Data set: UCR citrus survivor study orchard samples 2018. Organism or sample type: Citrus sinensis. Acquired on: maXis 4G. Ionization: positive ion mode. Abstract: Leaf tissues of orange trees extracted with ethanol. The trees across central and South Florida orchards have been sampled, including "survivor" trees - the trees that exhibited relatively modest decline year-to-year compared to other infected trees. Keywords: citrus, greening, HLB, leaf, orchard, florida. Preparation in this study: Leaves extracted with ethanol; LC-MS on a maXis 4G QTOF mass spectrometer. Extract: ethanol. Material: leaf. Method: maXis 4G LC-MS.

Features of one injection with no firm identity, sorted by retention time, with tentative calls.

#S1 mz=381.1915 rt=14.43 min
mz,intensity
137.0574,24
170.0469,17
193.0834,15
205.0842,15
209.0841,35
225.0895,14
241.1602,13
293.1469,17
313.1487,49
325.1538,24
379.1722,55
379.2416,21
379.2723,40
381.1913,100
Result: Best ion formula, uncertain: C20H29O7+. This scan alone may not settle the call. Some main peaks are unassigned, so the spectrum may be mixed.

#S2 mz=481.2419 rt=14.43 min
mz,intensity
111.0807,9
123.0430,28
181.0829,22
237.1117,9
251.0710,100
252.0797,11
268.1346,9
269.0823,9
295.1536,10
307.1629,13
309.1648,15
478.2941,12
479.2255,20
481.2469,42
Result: Fragments with one fitting formula: 111.0807 C7H11O+. Formula: undetermined. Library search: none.

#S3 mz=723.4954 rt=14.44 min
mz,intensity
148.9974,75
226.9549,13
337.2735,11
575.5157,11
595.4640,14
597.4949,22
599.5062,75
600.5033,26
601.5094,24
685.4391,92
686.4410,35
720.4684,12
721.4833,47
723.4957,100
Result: Best ion formula, uncertain: C41H72O8P+. This scan alone may not settle the call.

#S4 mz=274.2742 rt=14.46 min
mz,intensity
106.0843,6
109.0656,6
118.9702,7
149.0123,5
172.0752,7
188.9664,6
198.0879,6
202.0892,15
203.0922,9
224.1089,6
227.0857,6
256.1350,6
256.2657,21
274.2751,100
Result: Best ion formula, uncertain: C16H36NO2+.

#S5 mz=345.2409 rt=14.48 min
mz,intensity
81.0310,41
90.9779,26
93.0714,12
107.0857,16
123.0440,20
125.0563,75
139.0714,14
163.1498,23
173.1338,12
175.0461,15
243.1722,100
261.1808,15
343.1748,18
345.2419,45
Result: Best ion formula, uncertain: C20H34NaO3+.
Assigned peaks: 81.0310: C3H6NaO+ | 107.0857: C8H11+ | 123.0440: C7H7O2+ | 125.0563: C5H10NaO2+ | 243.1722: C15H24NaO+ | 261.1808: C15H26NaO2+ | 345.2419: C20H34NaO3+ (precursor)

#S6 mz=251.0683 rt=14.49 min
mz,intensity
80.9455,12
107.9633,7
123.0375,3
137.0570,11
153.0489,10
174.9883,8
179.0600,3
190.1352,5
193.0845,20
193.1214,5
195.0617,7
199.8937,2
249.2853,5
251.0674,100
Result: Best ion formula, uncertain: C14H12NaO3+. Another ion of the same compound would help confirm this.

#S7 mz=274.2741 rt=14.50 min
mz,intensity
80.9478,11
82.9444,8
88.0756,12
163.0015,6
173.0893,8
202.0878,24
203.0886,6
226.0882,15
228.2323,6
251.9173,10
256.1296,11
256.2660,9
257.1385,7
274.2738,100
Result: Best ion formula, uncertain: C16H36NO2+.

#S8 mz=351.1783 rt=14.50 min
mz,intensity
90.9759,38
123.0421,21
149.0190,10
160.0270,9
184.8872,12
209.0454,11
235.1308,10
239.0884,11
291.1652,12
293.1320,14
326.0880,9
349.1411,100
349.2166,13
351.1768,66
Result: Best ion formula, uncertain: C17H28NaO6+. This scan alone may not settle the call. Some main peaks are unassigned, so the spectrum may be mixed.

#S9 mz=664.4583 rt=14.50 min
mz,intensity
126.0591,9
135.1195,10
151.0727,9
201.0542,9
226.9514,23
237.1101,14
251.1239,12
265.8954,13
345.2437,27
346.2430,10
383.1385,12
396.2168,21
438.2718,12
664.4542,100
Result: Formula: undetermined. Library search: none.

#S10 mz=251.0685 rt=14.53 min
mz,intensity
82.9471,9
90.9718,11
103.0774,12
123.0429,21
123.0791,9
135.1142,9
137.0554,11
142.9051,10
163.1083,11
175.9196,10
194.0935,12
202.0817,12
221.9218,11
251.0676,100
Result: Ion formula C14H12NaO3+; adduct and structure open. Another ion of the same compound would help confirm this.

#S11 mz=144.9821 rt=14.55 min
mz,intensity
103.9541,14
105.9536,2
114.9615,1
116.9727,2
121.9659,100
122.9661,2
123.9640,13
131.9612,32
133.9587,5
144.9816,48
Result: Reads as inorganic or metal-containing ion.

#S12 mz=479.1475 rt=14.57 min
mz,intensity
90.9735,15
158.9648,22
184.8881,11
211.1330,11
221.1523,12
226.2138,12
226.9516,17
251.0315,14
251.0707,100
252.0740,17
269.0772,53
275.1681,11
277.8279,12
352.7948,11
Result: Best ion formula, uncertain: C28H24NaO6+. This scan alone may not settle the call.
Assigned peaks: 251.0315: C13H8NaO4+ | 251.0707: C16H11O3+ | 269.0772: C14H14NaO4+

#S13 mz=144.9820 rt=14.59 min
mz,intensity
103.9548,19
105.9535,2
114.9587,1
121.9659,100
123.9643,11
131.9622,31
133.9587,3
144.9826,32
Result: Reads as inorganic or metal-containing ion.

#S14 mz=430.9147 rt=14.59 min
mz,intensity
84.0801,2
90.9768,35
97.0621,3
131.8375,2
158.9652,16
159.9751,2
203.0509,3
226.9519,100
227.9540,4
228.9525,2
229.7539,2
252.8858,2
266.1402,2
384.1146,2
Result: Reads as inorganic or metal-containing ion.

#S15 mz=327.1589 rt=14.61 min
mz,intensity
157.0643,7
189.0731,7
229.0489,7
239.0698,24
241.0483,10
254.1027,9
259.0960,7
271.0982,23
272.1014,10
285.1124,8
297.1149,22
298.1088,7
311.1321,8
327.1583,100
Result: Ion C20H23O4+, likely [M+H]+ of C20H22O4; structure open.

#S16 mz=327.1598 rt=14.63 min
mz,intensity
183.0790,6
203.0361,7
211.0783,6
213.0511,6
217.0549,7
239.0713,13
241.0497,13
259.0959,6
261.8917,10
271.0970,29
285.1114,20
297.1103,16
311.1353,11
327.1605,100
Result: Ion formula C20H23O4+; adduct and structure open. This scan alone may not settle the call.

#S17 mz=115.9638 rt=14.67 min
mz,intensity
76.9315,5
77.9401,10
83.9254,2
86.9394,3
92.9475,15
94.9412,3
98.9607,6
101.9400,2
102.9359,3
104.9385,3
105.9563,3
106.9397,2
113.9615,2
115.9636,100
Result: Reads as inorganic or metal-containing ion.

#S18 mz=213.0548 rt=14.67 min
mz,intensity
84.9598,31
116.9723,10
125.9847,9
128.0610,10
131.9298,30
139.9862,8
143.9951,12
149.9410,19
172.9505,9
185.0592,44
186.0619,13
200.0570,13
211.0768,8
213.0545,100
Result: Best ion formula, uncertain: C13H9O3+.

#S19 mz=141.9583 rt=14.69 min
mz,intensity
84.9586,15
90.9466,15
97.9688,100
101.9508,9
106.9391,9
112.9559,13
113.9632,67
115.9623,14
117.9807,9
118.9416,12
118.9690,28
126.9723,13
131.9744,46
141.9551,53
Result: Reads as inorganic or metal-containing ion.

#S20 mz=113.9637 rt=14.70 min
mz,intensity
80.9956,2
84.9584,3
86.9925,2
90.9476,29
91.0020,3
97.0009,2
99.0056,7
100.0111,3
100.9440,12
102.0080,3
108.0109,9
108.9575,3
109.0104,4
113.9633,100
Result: Reads as inorganic or metal-containing ion.

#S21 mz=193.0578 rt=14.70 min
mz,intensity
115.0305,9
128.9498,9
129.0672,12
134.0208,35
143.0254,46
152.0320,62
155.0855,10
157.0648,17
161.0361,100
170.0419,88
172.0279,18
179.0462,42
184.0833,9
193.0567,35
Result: Probably not a sample metabolite as such: calcium adduct ion, CaC6H17O2S+.

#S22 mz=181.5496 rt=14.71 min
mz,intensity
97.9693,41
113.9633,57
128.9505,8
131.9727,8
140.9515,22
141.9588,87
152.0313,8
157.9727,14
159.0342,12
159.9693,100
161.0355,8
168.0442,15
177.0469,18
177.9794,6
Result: Reads as inorganic or metal-containing ion.

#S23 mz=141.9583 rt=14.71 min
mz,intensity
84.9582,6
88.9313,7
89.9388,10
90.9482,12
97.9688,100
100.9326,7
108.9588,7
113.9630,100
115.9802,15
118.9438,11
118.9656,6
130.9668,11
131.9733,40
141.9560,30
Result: Reads as inorganic or metal-containing ion.

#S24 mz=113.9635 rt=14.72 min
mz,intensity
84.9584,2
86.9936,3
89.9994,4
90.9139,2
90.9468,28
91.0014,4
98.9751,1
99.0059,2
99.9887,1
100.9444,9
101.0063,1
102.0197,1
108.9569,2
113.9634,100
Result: Reads as inorganic or metal-containing ion.

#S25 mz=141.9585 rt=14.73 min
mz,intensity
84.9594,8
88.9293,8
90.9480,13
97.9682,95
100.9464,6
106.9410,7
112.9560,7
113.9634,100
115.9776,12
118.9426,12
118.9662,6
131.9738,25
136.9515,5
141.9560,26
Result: Reads as inorganic or metal-containing ion.

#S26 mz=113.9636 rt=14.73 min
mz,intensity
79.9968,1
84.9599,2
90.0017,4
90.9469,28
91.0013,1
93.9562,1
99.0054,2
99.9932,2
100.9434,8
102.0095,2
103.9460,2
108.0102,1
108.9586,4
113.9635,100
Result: Reads as inorganic or metal-containing ion.

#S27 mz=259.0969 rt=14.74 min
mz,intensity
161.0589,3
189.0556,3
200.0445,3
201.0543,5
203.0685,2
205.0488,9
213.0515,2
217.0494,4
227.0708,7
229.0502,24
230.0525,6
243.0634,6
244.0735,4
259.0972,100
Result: Tentatively Xanthoxyletin, COc1c2c(cc3oc(=O)ccc13)OC(C)(C)C=C2 or a related isomer (C15H14O4, [M+H]+). Class: Coumarins and derivatives. This scan alone may not settle the call.
Candidates for C15H14O4 [M+H]+, with the chance of each: Xanthoxyletin, COc1c2c(cc3oc(=O)ccc13)OC(C)(C)C=C2 (23%) | 5-Methoxyseselin, COc1cc2c(c3oc(=O)ccc13)C=CC(C)(C)O2 (5%) | something else (72%)
Assigned peaks: 161.0589: C10H9O2+ | 201.0543: C12H9O3+ | 205.0488: C11H9O4+ | 217.0494: C12H9O4+ | 227.0708: C14H11O3+ | 229.0502: C13H9O4+ | 244.0735: C14H12O4+• | 259.0972: C15H15O4+ (precursor)

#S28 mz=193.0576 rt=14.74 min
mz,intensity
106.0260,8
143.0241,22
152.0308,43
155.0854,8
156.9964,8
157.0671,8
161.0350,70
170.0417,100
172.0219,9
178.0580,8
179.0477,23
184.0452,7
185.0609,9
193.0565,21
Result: Probably not a sample metabolite as such: calcium adduct ion, CaC6H17O2S+.

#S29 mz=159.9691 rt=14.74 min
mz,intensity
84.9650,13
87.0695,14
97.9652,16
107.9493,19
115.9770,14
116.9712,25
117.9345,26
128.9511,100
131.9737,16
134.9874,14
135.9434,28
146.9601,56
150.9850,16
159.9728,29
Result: Reads as inorganic or metal-containing ion.
